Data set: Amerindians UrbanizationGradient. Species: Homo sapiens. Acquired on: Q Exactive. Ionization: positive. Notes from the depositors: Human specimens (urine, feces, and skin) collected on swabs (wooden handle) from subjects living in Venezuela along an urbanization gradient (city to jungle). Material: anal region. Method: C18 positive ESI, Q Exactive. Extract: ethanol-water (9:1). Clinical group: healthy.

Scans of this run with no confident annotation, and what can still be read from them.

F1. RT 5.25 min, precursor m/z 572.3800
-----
    [67.055:18] C5H7+
    [71.086:18] C5H11+
    [81.070:29] C6H9+
    [83.086:17] C6H11+
    [89.060:20] C4H9O2+
    [93.070:21] C7H9+
    [95.086:26] C7H11+
    [97.101:39] C7H13+
    [107.086:28] C8H11+
    [109.101:24] C8H13+
    [123.081:19]
    [125.096:63]
    [189.112:43] C9H17O4+
    [227.128:100] C12H19O4+
    [245.138:48] C12H21O5+
    [275.200:26] C18H27O2+
    [293.211:90] C18H29O3+
    [537.343:22] C30H49O8+ (loss of H2O + NH3)
-----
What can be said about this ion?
C30H54NO9+; most likely C30H50O9 as [M+NH4]+. No structure assigned. This scan alone may not settle the call.

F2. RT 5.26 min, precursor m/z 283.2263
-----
    [57.070:41] C4H9+
    [67.055:19] C5H7+
    [69.070:20] C5H9+
    [71.086:33] C5H11+
    [81.070:34] C6H9+
    [83.086:15] C6H11+
    [85.101:19] C6H13+
    [93.070:17] C7H9+
    [95.086:43] C7H11+
    [107.086:16] C8H11+
    [109.101:24] C8H13+
    [121.101:19]
    [135.117:14] C10H15+
    [151.112:29] C10H15O+
    [169.123:69] C10H17O2+
    [237.222:18] C16H29O+ (loss of CH2O2)
    [242.285:100]
    [265.216:31] C17H29O2+ (loss of H2O)
-----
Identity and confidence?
Composition C17H31O3+; not identified further. This scan alone may not settle the call.

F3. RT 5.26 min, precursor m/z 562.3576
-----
    [57.070:37] C4H9+
    [83.086:52] C6H11+
    [97.101:40] C7H13+
    [109.101:14] C8H13+
    [111.081:29] C7H11O+
    [125.096:59]
    [127.112:24] C8H15O+
    [157.086:25] C8H13O3+
    [171.102:14] C9H15O3+
    [175.097:43] C8H15O4+
    [189.112:49] C9H17O4+
    [213.112:80] C11H17O4+
    [227.128:100] C12H19O4+
    [357.228:48] C19H33O6+
    [371.243:46] C20H35O6+
    [383.207:48]
    [401.217:40] C20H33O8+
    [527.320:30] C28H47O9+ (loss of H2O + NH3)
-----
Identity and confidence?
Tentative composition C28H52NO10+.

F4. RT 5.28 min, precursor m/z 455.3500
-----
    [57.070:16] C4H9+
    [67.055:16] C5H7+
    [69.070:18] C5H9+
    [71.086:16] C5H11+
    [81.070:32] C6H9+
    [83.086:21] C6H11+
    [89.060:100]
    [93.070:28] C7H9+
    [95.086:34] C7H11+
    [97.101:18] C7H13+
    [107.086:22] C8H11+
    [109.101:31] C8H13+
    [121.101:20]
    [125.096:14]
    [133.086:52]
    [137.133:17] C10H17+
    [283.175:32]
    [455.356:31] precursor
-----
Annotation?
Tentative composition C30H47O3+. This scan alone may not settle the call.

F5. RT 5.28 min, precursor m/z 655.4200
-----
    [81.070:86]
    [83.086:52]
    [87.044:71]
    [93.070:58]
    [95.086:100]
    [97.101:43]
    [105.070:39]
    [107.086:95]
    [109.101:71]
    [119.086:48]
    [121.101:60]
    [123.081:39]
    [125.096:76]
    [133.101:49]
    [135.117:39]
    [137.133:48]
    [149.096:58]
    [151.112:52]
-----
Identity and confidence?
Fragments with one fitting formula: 151.112 C10H15O+, 137.133 C10H17+, 135.117 C10H15+, 119.086 C9H11+, 109.101 C8H13+, 107.086 C8H11+, 105.070 C8H9+, 97.101 C7H13+, 95.086 C7H11+, 93.070 C7H9+, 87.044 C4H7O2+, 83.086 C6H11+, 81.070 C6H9+. Tentative formulas, best first: C39H59O8+, score 0.46.

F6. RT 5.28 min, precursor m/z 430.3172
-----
    [57.070:18] C4H9+
    [69.070:32] C5H9+
    [81.070:39] C6H9+
    [83.086:27] C6H11+
    [85.065:15] C5H9O+
    [93.070:15] C7H9+
    [95.086:39] C7H11+
    [97.065:27] C6H9O+
    [97.101:29] C7H13+
    [99.081:15] C6H11O+
    [109.101:31] C8H13+
    [121.101:20]
    [123.117:18] C9H15+
    [125.060:19] C7H9O2+
    [135.117:19] C10H15+
    [217.196:17] C16H25+
    [271.227:100] C16H31O3+
    [395.280:38] C23H39O5+ (loss of H2O + NH3)
-----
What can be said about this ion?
C23H44NO6+; most likely C23H40O6 as [M+NH4]+. No structure assigned. This scan alone may not settle the call.

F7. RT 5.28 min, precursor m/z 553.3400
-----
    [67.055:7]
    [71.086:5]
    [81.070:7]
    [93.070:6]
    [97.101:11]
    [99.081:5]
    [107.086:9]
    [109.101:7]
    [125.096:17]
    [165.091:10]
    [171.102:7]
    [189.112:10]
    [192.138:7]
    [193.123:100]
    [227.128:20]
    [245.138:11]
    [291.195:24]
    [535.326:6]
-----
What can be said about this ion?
Fragments with one fitting formula: 171.102 C9H15O3+, 109.101 C8H13+, 107.086 C8H11+, 97.101 C7H13+, 93.070 C7H9+, 81.070 C6H9+, 71.086 C5H11+, 67.055 C5H7+. Tentative formulas, best first: C30H49O9+, score 0.41; C29H50N2O6P+, score 0.14.

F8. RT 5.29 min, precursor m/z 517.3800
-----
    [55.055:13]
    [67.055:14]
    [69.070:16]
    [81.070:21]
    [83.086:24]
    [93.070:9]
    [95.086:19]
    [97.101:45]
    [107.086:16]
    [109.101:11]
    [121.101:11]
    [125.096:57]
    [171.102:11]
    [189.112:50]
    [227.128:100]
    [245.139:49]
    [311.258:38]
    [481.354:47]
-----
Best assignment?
Fragments with one fitting formula: 109.101 C8H13+, 107.086 C8H11+, 97.101 C7H13+, 95.086 C7H11+, 93.070 C7H9+, 83.086 C6H11+, 81.070 C6H9+, 69.070 C5H9+, 67.055 C5H7+, 55.055 C4H7+.

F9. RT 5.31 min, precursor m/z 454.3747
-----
    [57.070:3]
    [71.086:4]
    [81.070:4] C6H9+
    [83.086:2]
    [85.101:2]
    [89.060:100] C4H9O2+
    [93.070:3]
    [95.086:6] C7H11+
    [97.101:3]
    [107.086:4] C8H11+
    [109.101:4] C8H13+
    [121.101:3]
    [125.096:3]
    [133.086:62]
    [177.113:18] C8H17O4+
    [195.123:4]
    [239.149:3]
    [283.175:49] C12H27O7+
-----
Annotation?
Tentatively CCCCCCCCCCCOCCOCCOCCOCCOCCOCCO or a related isomer (C23H48O7, [M+NH4]+). Likely class: Organooxygen compounds.
Structure candidates for C23H48O7 [M+NH4]+, most likely first: 63% CCCCCCCCCCCOCCOCCOCCOCCOCCOCCO | 37% other

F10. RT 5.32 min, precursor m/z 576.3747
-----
    [55.055:7] C4H7+
    [57.070:23] C4H9+
    [67.055:9] C5H7+
    [83.086:12] C6H11+
    [97.101:44] C7H13+
    [107.086:12] C8H11+
    [109.101:7] C8H13+
    [125.096:65]
    [127.112:16] C8H15O+
    [153.091:8] C9H13O2+
    [171.102:17] C9H15O3+
    [189.112:56] C9H17O4+
    [227.128:100] C12H19O4+
    [245.139:8] C12H21O5+
    [371.243:60] C20H35O6+
    [397.223:32]
    [415.233:25] C21H35O8+
    [541.337:18] C29H49O9+ (loss of H2O + NH3)
-----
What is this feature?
Tentative composition C29H54NO10+.

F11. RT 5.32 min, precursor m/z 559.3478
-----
    [55.055:13] C4H7+
    [57.070:33] C4H9+
    [67.055:16] C5H7+
    [81.070:10] C6H9+
    [83.086:19] C6H11+
    [97.101:62] C7H13+
    [107.086:19] C8H11+
    [109.101:14] C8H13+
    [125.096:90]
    [127.112:21] C8H15O+
    [153.091:12] C9H13O2+
    [171.102:18] C9H15O3+
    [189.112:74] C9H17O4+
    [227.128:100] C12H19O4+
    [371.243:52] C20H35O6+
    [397.223:29] C21H33O7+
    [415.233:20] C21H35O8+
    [541.337:12] C29H49O9+ (loss of H2O)
-----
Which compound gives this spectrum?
Tentative composition C29H51O10+.

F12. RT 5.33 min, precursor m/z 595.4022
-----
    [71.050:19] C4H7O+
    [95.086:22] C7H11+
    [105.070:27] C8H9+
    [107.086:33] C8H11+
    [109.101:44] C8H13+
    [119.086:26] C9H11+
    [125.096:23]
    [127.112:54] C8H15O+
    [147.117:21] C11H15+
    [161.133:61] C12H17+
    [180.102:71]
    [181.106:34]
    [215.144:21] C15H19O+
    [301.155:81]
    [302.158:100]
    [389.285:33] C28H37O+
    [577.389:35] C37H53O5+ (loss of H2O)
    [595.402:26] precursor
-----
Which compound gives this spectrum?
Tentative composition C37H55O6+. This scan alone may not settle the call.

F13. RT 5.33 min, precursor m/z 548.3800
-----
    [55.055:19] C4H7+
    [57.070:46] C4H9+
    [81.070:18] C6H9+
    [83.086:23] C6H11+
    [97.101:68] C7H13+
    [107.086:26] C8H11+
    [109.101:23] C8H13+
    [125.096:100]
    [127.112:45] C8H15O+
    [189.112:90] C9H17O4+
    [201.149:47] C11H21O3+
    [227.128:69] C12H19O4+
    [245.138:29] C12H21O5+
    [343.249:49] C19H35O5+
    [369.228:44]
    [371.243:60] C20H35O6+
    [387.238:46] C20H35O7+
    [513.342:33] C28H49O8+ (loss of H2O + NH3)
-----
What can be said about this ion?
Tentative composition C28H54NO9+.

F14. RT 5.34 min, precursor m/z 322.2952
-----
    [57.070:6] C4H9+
    [67.055:2]
    [69.070:3]
    [71.086:6] C5H11+
    [81.070:4] C6H9+
    [83.086:2]
    [85.101:3]
    [89.060:87]
    [93.070:2]
    [95.086:5] C7H11+
    [97.101:2]
    [107.070:6] C4H11O3+
    [107.086:2]
    [109.101:3]
    [121.101:2]
    [133.086:14]
    [151.097:100] C6H15O4+
    [304.191:2]
-----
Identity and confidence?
[M+NH4]+ of C17H36O4; probably 2-[2-(2-undecoxyethoxy)ethoxy]ethanol, CCCCCCCCCCCOCCOCCOCCO or a near isomer.
Structure candidates for C17H36O4 [M+NH4]+, most likely first: 70% 2-[2-(2-undecoxyethoxy)ethoxy]ethanol, CCCCCCCCCCCOCCOCCOCCO | 30% other

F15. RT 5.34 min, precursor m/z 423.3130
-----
    [57.070:26] C4H9+
    [67.055:40] C5H7+
    [69.070:66] C5H9+
    [81.070:84] C6H9+
    [83.086:26] C6H11+
    [93.070:31] C7H9+
    [95.086:83] C7H11+
    [97.065:100] C6H9O+
    [107.086:30] C8H11+
    [109.065:32] C7H9O+
    [109.101:57] C8H13+
    [121.101:37]
    [123.117:29] C9H15+
    [125.060:85] C7H9O2+
    [135.117:28] C10H15+
    [143.070:48] C7H11O3+
    [245.227:32] C18H29+
    [263.237:60] C18H31O+
-----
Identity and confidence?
C25H43O5+; most likely C25H42O5 as [M+H]+. No structure assigned.

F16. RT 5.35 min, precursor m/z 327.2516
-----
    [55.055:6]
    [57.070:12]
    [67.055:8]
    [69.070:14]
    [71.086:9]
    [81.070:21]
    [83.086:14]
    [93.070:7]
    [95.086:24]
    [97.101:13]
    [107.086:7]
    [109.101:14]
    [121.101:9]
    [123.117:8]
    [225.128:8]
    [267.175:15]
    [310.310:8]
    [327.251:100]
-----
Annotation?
Fragments with one fitting formula: 123.117 C9H15+, 109.101 C8H13+, 107.086 C8H11+, 97.101 C7H13+, 95.086 C7H11+, 93.070 C7H9+, 83.086 C6H11+, 81.070 C6H9+, 71.086 C5H11+, 69.070 C5H9+, 67.055 C5H7+, 57.070 C4H9+, 55.055 C4H7+.

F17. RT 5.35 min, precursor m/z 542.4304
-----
    [57.070:39] C4H9+
    [67.055:24] C5H7+
    [71.086:30] C5H11+
    [81.070:42] C6H9+
    [85.101:24] C6H13+
    [89.060:100] C4H9O2+
    [93.070:30] C7H9+
    [95.086:49] C7H11+
    [97.101:32] C7H13+
    [99.044:29] C5H7O2+
    [107.086:35] C8H11+
    [109.101:38] C8H13+
    [121.101:25]
    [125.096:48]
    [127.112:24] C8H15O+
    [133.086:49]
    [133.101:26]
    [227.128:24] C12H19O4+
-----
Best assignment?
Tentatively CCCCCCCCCCCOCCOCCOCCOCCOCCOCCOCCOCCO or a related isomer (C27H56O9, [M+NH4]+).
Structure candidates for C27H56O9 [M+NH4]+, most likely first: 42% CCCCCCCCCCCOCCOCCOCCOCCOCCOCCOCCOCCO | 58% other

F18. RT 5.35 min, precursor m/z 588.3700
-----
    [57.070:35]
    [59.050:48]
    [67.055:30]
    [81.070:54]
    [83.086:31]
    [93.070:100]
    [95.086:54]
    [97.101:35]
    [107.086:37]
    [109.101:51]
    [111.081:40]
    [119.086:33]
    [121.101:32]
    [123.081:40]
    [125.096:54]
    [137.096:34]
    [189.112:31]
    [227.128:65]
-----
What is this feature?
Fragments with one fitting formula: 137.096 C9H13O+, 119.086 C9H11+, 109.101 C8H13+, 107.086 C8H11+, 97.101 C7H13+, 95.086 C7H11+, 93.070 C7H9+, 83.086 C6H11+, 81.070 C6H9+, 67.055 C5H7+, 59.050 C3H7O+, 57.070 C4H9+. Tentative formulas, best first: C37H50NO5+, score 0.22.

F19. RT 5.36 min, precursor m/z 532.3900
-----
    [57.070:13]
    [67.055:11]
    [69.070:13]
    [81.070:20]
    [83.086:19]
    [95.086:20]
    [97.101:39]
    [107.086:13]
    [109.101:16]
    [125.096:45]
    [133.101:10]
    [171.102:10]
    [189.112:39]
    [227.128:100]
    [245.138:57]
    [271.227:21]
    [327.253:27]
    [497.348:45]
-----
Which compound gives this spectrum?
Fragments with one fitting formula: 109.101 C8H13+, 107.086 C8H11+, 97.101 C7H13+, 95.086 C7H11+, 83.086 C6H11+, 81.070 C6H9+, 69.070 C5H9+, 67.055 C5H7+, 57.070 C4H9+.

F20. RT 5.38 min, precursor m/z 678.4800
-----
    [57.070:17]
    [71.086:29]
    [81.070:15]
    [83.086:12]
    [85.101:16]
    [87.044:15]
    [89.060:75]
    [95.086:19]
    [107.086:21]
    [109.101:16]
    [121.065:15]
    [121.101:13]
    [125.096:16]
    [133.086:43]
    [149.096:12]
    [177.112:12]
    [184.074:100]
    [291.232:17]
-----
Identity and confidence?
Fragments with one fitting formula: 109.101 C8H13+, 107.086 C8H11+, 95.086 C7H11+, 89.060 C4H9O2+, 87.044 C4H7O2+, 85.101 C6H13+, 83.086 C6H11+, 81.070 C6H9+, 71.086 C5H11+, 57.070 C4H9+. Often a marker: 89.060 (polyethylene glycol unit); isomers are possible.

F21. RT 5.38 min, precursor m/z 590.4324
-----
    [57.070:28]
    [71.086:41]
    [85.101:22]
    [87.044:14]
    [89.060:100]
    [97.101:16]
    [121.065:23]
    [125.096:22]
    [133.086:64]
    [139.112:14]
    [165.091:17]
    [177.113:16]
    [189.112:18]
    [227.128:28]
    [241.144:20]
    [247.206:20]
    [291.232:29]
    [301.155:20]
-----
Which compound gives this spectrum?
Fragments with one fitting formula: 97.101 C7H13+, 89.060 C4H9O2+, 87.044 C4H7O2+, 85.101 C6H13+, 71.086 C5H11+, 57.070 C4H9+. Often a marker: 89.060 (polyethylene glycol unit); isomers are possible.

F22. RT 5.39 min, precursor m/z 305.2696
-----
    [57.070:43] C4H9+
    [69.070:16] C5H9+
    [71.086:41] C5H11+
    [81.070:22] C6H9+
    [85.101:27] C6H13+
    [89.060:100]
    [93.070:15] C7H9+
    [95.086:24] C7H11+
    [107.086:17] C8H11+
    [109.101:16] C8H13+
    [119.086:15] C9H11+
    [121.101:20]
    [133.086:14]
    [133.101:14]
    [147.117:19] C11H15+
    [151.097:31] C6H15O4+
    [161.133:14] C12H17+
    [165.091:19]
-----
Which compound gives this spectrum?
Tentatively 2-[2-(2-undecoxyethoxy)ethoxy]ethanol, CCCCCCCCCCCOCCOCCOCCO or a related isomer (C17H36O4, [M+H]+). Likely class: Organooxygen compounds.
Structure candidates for C17H36O4 [M+H]+, most likely first: 60% 2-[2-(2-undecoxyethoxy)ethoxy]ethanol, CCCCCCCCCCCOCCOCCOCCO | 40% other

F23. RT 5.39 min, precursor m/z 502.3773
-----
    [57.070:22] C4H9+
    [71.086:46] C5H11+
    [81.070:12] C6H9+
    [85.101:27] C6H13+
    [89.060:100]
    [93.070:11] C7H9+
    [95.086:18] C7H11+
    [109.101:13] C8H13+
    [121.065:49] C8H9O+
    [133.086:63]
    [147.081:11] C10H11O+
    [165.091:39] C10H13O2+
    [177.112:17]
    [209.118:13] C12H17O3+
    [247.206:19] C17H27O+
    [291.232:27]
    [359.207:32] C18H31O7+
    [485.348:16] C27H49O7+ (loss of NH3)
-----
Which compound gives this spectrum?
Tentatively CCCCCCCCCc1ccc(OCCOCCOCCOCCOCCOCCO)cc1 or a related isomer (C27H48O7, [M+NH4]+).
Structure candidates for C27H48O7 [M+NH4]+, most likely first: 19% CCCCCCCCCc1ccc(OCCOCCOCCOCCOCCOCCO)cc1 | 6% CCCCCCC(C)(C)c1ccc(OCCOCCOCCOCCOCCOCCO)cc1 | 3% CCCCCCCCCc1ccccc1OCCOCCOCCOCCOCCOCCO | 72% other

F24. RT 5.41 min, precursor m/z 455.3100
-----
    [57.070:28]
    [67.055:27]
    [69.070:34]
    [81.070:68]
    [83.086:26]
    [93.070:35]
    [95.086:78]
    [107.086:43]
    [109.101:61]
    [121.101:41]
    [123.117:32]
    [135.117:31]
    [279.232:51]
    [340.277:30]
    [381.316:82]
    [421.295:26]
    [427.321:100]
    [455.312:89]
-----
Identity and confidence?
Fragments with one fitting formula: 135.117 C10H15+, 123.117 C9H15+, 109.101 C8H13+, 107.086 C8H11+, 95.086 C7H11+, 93.070 C7H9+, 83.086 C6H11+, 81.070 C6H9+, 69.070 C5H9+, 67.055 C5H7+, 57.070 C4H9+.

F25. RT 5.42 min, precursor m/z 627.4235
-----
    [57.034:40] C3H5O+
    [57.070:36] C4H9+
    [69.070:36] C5H9+
    [71.086:30] C5H11+
    [81.070:89] C6H9+
    [83.086:44] C6H11+
    [93.070:51] C7H9+
    [95.086:100] C7H11+
    [97.101:42] C7H13+
    [107.086:65] C8H11+
    [109.101:79] C8H13+
    [119.086:35] C9H11+
    [121.101:44]
    [125.096:52]
    [133.101:30]
    [135.117:31] C10H15+
    [137.133:73] C10H17+
    [411.363:60] C29H47O+
-----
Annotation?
Tentative composition C38H59O7+. This scan alone may not settle the call.
